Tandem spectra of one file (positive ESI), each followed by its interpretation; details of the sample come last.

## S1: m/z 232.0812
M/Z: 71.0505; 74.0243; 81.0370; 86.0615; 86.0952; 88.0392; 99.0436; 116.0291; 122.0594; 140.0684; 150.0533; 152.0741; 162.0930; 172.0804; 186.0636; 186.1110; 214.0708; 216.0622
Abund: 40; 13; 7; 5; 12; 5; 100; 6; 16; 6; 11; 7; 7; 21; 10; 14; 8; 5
assignment: -; C2H4NO2+; -; -; -; C3H6NO2+; C5H7O2+; -; C7H8NO+; -; -; -; -; -; -; -; C9H12NO5+ (loss of H2O); -
Interpretation: Ion formula probably C9H14NO6+. (p = 0.57). Eluted at 1.7 min.

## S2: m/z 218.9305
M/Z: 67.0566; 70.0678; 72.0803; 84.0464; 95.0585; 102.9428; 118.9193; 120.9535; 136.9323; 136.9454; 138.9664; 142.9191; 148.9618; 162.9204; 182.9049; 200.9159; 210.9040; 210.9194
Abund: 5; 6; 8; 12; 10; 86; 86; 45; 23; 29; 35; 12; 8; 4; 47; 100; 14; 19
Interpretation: Neutral losses: H3PO4 to 120.9535. No formula scored well. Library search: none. Eluted at 1.3 min.

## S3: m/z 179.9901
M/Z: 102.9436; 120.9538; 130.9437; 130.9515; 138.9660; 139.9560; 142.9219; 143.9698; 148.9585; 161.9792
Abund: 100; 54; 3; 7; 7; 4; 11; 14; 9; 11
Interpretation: Neutral losses: H2O to 161.9792, 2 H2O to 143.9698. No formula scored well. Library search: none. Eluted at 1.3 min.

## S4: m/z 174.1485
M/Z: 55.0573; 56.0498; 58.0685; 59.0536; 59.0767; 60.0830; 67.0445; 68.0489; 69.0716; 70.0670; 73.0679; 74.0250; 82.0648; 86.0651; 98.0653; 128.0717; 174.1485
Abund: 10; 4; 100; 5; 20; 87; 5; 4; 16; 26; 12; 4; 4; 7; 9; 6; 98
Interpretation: Ion formula probably C9H20NO2+. The call may need more than this one scan. Some main peaks are unassigned, so the spectrum may be mixed. Eluted at 1.7 min.

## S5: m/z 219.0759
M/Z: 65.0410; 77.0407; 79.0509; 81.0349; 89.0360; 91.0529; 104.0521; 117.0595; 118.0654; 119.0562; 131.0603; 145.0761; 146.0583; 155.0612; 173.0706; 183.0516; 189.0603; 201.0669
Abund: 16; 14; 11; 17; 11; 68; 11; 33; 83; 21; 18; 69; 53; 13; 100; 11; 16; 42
assignment: -; -; -; -; -; -; -; -; C8H8N+; -; C8H7N2+ (loss of C3H4O3); C9H9N2+ (loss of C2H2O3); -; C10H7N2+ (loss of CH2O2 + H2O); C10H9N2O+ (loss of CH2O2); -; -; C11H9N2O2+ (loss of H2O)
Interpretation: Ion formula probably C11H11N2O3+. The call may need more than this one scan. (p = 0.79). Eluted at 1.8 min.

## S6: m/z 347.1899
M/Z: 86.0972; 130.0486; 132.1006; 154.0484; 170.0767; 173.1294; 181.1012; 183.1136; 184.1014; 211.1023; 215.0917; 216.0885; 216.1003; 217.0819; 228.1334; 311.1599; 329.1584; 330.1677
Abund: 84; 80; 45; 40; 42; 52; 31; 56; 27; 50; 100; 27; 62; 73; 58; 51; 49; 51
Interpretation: Small ions: 86.0972 C5H12N+. No formula scored well. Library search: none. Eluted at 1.7 min.

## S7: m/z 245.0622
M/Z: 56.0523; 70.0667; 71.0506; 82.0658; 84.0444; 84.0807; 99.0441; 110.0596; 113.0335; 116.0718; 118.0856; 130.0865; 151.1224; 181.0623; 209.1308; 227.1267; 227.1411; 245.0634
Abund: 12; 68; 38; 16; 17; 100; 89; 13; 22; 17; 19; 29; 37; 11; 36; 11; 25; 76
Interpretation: Small ions: 116.0718 C5H10NO2+, 113.0335 C4H5N2O2+. No formula scored well. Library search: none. Eluted at 1.4 min.

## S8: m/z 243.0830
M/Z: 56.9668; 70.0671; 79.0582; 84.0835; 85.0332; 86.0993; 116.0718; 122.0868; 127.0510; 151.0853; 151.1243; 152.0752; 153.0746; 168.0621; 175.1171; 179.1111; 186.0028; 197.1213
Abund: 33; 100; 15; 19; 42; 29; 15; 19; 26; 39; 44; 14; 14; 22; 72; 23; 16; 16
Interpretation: Small ions: 151.1243 C9H15N2+, 116.0718 C5H10NO2+. No formula scored well. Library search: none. Eluted at 1.8 min.

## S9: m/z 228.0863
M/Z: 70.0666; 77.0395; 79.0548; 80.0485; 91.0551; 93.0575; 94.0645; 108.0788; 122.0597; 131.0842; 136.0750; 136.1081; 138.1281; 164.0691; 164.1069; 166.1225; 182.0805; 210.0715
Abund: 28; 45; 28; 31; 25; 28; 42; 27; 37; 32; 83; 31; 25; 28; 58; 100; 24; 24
assignment: -; C6H5+; C6H7+; C5H6N+; C7H7+; C6H7N+•; C6H8N+; -; C7H8NO+; -; C8H10NO+ (loss of C2H4O4); -; -; -; -; -; C9H12NO3+ (loss of CH2O2); -
Interpretation: Likely formula C10H13NO5 ([M+H]+, ion C10H14NO5+). (p = 0.70). Eluted at 1.8 min.

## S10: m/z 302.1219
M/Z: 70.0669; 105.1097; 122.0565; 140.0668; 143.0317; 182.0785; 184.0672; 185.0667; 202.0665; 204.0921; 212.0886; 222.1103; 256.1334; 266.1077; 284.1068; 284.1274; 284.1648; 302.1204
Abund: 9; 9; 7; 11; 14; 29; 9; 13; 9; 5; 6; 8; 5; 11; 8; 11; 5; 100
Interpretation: The ion is C11H21NNaO7+. Another ion of the same compound would help confirm this. Eluted at 1.4 min.

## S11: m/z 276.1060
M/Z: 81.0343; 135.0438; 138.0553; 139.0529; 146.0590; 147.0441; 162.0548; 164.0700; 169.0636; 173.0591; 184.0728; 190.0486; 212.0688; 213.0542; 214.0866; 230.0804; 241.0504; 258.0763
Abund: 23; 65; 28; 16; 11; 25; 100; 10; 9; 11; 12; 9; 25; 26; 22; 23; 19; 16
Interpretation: Probably not a sample metabolite as such: calcium adduct ion, CaC6H21N4O4Na+. (p = 0.60). Eluted at 1.9 min.

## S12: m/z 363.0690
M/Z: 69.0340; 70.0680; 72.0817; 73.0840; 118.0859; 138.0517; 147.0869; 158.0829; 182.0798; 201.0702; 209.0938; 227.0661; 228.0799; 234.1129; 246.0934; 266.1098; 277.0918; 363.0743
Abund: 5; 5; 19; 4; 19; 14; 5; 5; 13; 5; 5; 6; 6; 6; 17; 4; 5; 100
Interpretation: Small ions: 118.0859 C5H12NO2+, 72.0817 C4H10N+. No formula scored well. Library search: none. Eluted at 1.4 min.

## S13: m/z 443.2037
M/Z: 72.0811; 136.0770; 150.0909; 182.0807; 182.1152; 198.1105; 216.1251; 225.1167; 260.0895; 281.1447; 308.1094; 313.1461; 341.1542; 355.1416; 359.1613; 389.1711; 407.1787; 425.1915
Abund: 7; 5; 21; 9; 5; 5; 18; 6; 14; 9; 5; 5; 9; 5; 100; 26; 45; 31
assignment: C4H10N+; C8H10NO+; C9H12NO+; C9H12NO3+; -; -; C13H16N2O+•; -; C11H16O7+•; -; -; C19H21O4+; C12H25N2O9+; -; C19H23N2O5+ (loss of CH8O4); C20H25N2O6+ (loss of 3 H2O); C20H27N2O7+ (loss of 2 H2O); C20H29N2O8+ (loss of H2O)
Interpretation: Likely formula C20H30N2O9 ([M+H]+, ion C20H31N2O9+). Likely class: Carboxylic acids and derivatives. (p = 0.82). Eluted at 1.9 min.
Candidates for C20H30N2O9 [M+H]+, with the chance of each: CC(C)C(NCC1(O)OCC(O)C(O)C1O)C(=O)NC(Cc1ccc(O)cc1)C(=O)O: 0.10; CC(C)C(NCC(=O)C(O)C(O)C(O)CO)C(=O)NC(Cc1ccc(O)cc1)C(=O)O (in silico): 0.06; none of these: 0.84

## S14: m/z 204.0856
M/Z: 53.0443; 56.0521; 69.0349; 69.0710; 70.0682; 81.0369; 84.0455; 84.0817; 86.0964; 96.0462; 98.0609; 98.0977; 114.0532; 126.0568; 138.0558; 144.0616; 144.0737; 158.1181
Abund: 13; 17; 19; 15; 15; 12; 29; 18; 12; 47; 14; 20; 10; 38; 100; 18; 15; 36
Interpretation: Small ions: 98.0609 C5H8NO+, 86.0964 C5H12N+, 84.0817 C5H10N+. No formula scored well. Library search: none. Eluted at 1.7 min.

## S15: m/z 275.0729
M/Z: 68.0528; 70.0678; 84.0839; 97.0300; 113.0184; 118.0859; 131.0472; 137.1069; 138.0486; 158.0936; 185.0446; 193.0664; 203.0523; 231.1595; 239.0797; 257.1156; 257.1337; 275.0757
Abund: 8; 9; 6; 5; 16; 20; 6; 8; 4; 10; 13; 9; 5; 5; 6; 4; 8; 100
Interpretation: No formula scored well. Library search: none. Eluted at 1.4 min.

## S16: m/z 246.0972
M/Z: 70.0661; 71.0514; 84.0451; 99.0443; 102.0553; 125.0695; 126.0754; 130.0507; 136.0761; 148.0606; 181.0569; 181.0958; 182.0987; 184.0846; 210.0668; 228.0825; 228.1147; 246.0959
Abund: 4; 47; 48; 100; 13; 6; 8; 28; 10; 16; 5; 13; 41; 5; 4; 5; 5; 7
assignment: C4H8N+; -; C4H6NO+; C5H7O2+; C4H8NO2+; -; -; C5H8NO3+; C8H10NO+; C5H10NO4+ (loss of C5H6O2); -; -; -; -; -; -; -; C10H16NO6+ precursor
Interpretation: [M+H]+ of C10H15NO6, probably 2-(4-oxopentanoylamino)pentanedioic acid, CC(=O)CCC(=O)NC(CCC(=O)O)C(=O)O. Likely class: Carboxylic acids and derivatives. (p = 0.73). Eluted at 1.8 min.
Candidates for C10H15NO6 [M+H]+, with the chance of each: 2-(4-oxopentanoylamino)pentanedioic acid, CC(=O)CCC(=O)NC(CCC(=O)O)C(=O)O: 0.73; none of these: 0.27

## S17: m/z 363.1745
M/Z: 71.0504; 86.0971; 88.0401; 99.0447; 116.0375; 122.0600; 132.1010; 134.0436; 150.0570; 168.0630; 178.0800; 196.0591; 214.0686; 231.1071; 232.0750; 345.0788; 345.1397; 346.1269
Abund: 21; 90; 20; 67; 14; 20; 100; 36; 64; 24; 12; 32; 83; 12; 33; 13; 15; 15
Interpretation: Small ions: 99.0447 C5H7O2+, 88.0401 C3H6NO2+, 86.0971 C5H12N+. No formula scored well. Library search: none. Eluted at 1.7 min.

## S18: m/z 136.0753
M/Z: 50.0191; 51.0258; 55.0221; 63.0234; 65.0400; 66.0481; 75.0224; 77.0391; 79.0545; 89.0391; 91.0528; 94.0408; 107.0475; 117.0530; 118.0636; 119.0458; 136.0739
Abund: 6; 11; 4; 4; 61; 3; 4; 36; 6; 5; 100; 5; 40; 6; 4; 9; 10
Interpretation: The ion is C8H10NO+. Possibly formed in the source. Eluted at 1.5 min.

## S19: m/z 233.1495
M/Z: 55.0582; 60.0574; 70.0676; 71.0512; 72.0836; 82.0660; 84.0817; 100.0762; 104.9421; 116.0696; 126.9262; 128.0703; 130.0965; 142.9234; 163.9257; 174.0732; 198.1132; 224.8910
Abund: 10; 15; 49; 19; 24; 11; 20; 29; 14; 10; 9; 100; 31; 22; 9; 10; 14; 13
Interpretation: Ion formula probably C10H21N2O4+. Eluted at 1.2 min.

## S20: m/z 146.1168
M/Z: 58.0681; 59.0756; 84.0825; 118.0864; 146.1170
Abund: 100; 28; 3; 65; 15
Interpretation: The ion is C7H16NO2+. Some main peaks are unassigned, so the spectrum may be mixed. Eluted at 1.6 min.

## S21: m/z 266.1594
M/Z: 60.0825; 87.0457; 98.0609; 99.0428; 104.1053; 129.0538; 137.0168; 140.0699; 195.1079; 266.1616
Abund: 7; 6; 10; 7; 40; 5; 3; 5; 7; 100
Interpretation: Ion formula probably C11H24NO6+. The call may need more than this one scan. Eluted at 1.3 min.

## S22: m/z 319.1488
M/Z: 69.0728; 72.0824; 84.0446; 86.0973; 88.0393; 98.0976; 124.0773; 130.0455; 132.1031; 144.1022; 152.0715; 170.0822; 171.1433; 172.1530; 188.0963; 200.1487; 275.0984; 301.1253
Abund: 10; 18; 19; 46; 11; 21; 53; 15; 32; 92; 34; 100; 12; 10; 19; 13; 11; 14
assignment: -; -; C4H6NO+; C5H12N+; C3H6NO2+; C6H12N+; -; -; C6H14NO2+; C7H14NO2+; C8H10NO2+; C8H12NO3+; -; -; -; -; C11H17NO7+•; -
Interpretation: Ion formula probably C13H23N2O7+. (p = 0.54). Eluted at 1.7 min.

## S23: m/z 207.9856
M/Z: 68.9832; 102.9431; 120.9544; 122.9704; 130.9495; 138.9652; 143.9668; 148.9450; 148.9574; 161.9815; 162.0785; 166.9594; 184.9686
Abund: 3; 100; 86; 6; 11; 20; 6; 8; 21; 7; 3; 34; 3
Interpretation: Reads as inorganic or metal-containing ion. (p = 0.80). Eluted at 1.3 min.

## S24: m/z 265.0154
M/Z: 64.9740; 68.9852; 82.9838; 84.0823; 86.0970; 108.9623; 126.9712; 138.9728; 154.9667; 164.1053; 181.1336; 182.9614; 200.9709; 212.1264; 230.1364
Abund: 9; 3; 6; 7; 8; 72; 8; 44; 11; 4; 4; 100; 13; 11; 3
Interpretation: Reads as inorganic or metal-containing ion. (p = 0.80). Eluted at 1.2 min.

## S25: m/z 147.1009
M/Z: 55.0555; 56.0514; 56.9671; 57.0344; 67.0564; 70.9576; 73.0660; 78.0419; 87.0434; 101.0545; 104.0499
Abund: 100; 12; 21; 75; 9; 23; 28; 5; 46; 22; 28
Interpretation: The ion is C7H15O3+. Eluted at 1.9 min.

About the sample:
Source given for the study: vinegar
Instrument: Agilent 5977B,  TripleTOF5600
Material: commercial vinegar
Data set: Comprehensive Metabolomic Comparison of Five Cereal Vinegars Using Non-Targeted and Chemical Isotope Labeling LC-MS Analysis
